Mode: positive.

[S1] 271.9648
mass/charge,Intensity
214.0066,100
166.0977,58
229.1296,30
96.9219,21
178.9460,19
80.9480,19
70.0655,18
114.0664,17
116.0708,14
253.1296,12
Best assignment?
By mass alone: 70.0655 C4H8N+. Commonly read as 70.0655 (proline immonium), though other structures fit. No confident formula. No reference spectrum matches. Elutes at 0.3 min.

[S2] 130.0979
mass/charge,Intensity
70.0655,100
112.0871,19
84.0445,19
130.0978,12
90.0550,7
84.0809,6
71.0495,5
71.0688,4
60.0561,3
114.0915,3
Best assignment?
Ion C5H12N3O+, likely [M+H]+ of C5H11N3O; structure open. Elutes at 0.3 min.
Annotated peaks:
- 70.0655 C4H8N+ (loss of CH4N2O)
- 71.0495 C4H7O+ (loss of CH5N3)
- 84.0445 C4H6NO+ (loss of CH6N2)
- 112.0871 C5H10N3+ (loss of H2O)
- 130.0978 C5H12N3O+ (precursor)
Possible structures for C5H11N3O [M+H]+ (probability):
- 4-guanidinobutanal, N=C(N)NCCCC=O: 30%
- 2-hydroxypyrrolidine-1-carboximidamide, N=C(N)N1CCCC1O: 15%
- not listed: 55%

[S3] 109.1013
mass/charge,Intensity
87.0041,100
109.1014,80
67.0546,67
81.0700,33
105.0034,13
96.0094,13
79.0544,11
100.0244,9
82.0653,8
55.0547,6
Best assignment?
Tentative composition C8H13+. This spectrum alone may not be enough to confirm it. Elutes at 3.0 min.

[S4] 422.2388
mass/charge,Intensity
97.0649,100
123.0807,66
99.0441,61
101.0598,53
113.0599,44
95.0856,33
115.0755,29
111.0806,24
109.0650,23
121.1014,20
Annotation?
Ion C19H36NO9+, likely [M+NH4]+ of C19H32O9; structure open. Elutes at 3.3 min.
Annotated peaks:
- 95.0856 C7H11+
- 97.0649 C6H9O+
- 99.0441 C5H7O2+
- 101.0598 C5H9O2+
- 109.0650 C7H9O+
- 111.0806 C7H11O+
- 113.0599 C6H9O2+
- 115.0755 C6H11O2+

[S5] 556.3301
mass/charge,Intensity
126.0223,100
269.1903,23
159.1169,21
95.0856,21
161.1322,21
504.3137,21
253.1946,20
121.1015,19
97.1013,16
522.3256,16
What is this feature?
Ion C29H50NO7S+, likely [M+H]+ of C29H49NO7S; structure open. Elutes at 3.9 min.
Annotated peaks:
- 95.0856 C7H11+
- 97.1013 C7H13+
- 126.0223 C2H8NO3S+
- 159.1169 C12H15+
- 161.1322 C12H17+
- 253.1946 C19H25+
- 269.1903 C19H25O+

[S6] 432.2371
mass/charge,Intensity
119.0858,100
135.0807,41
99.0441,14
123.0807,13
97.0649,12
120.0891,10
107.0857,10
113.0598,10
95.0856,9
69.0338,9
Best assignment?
Tentative composition C24H34NO6+. This ion alone may not settle the call. Elutes at 4.8 min.
Annotated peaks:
- 69.0338 C4H5O+
- 95.0856 C7H11+
- 97.0649 C6H9O+
- 99.0441 C5H7O2+
- 107.0857 C8H11+
- 113.0598 C6H9O2+
- 119.0858 C9H11+
- 135.0807 C9H11O+

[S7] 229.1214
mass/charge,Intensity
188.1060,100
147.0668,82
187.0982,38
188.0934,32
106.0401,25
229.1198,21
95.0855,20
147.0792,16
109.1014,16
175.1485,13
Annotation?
By mass alone: 147.0668 C7H7N4+, 109.1014 C8H13+, 106.0401 C5H4N3+, 95.0855 C7H11+. No confident formula. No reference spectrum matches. Elutes at 7.7 min.

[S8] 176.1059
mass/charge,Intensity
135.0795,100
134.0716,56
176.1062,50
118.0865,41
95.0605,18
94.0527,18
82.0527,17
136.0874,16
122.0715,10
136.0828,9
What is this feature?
By mass alone: 122.0715 C6H8N3+. No confident formula. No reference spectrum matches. Elutes at 8.3 min.

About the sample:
Sample origin: Mus musculus
Instrument: Q Exactive
Treatment: mono-colonized with Parabacteroides goldsteinii
Material: feces
Title: Mono-Colonized GF Reporter Mice
